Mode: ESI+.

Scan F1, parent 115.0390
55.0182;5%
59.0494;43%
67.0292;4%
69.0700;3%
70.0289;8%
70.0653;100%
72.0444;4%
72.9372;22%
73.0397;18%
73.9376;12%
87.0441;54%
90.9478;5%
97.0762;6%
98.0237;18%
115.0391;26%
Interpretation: Mass differences fit CO to 87.0441. Low-mass fragments fit 87.0441 C4H7O2+, 73.0397 C2H5N2O+, 70.0289 C3H4NO+, 59.0494 C3H7O+, 55.0182 C3H3O+. Eluted at 6.2 min.

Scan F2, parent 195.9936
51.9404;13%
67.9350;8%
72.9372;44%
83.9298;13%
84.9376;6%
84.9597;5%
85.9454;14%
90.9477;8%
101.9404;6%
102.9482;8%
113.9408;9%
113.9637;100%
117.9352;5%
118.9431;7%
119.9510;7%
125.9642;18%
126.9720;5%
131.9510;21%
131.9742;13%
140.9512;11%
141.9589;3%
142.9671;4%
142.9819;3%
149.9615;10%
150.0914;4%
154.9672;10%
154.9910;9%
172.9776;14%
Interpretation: Reads as inorganic or metal-containing ion. Eluted at 6.3 min.

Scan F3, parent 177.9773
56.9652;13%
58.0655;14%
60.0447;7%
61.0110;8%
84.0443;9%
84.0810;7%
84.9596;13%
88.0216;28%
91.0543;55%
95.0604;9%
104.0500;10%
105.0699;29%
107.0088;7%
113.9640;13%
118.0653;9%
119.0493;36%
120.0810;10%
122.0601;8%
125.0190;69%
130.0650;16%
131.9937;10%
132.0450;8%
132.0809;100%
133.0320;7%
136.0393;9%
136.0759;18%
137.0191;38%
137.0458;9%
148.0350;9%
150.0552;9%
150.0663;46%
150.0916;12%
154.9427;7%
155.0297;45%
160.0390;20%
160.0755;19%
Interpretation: Unknown. Eluted at 6.2 min.

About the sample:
Sample origin: Mus musculus
Acquired on: Q Exactive
Method: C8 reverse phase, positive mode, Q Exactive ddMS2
Material: small intestine contents
Treatment: Trypanosoma cruzi infection
Time: 89 days post infection
Title: Mice GIMap Small-Intestine Positive
Accession: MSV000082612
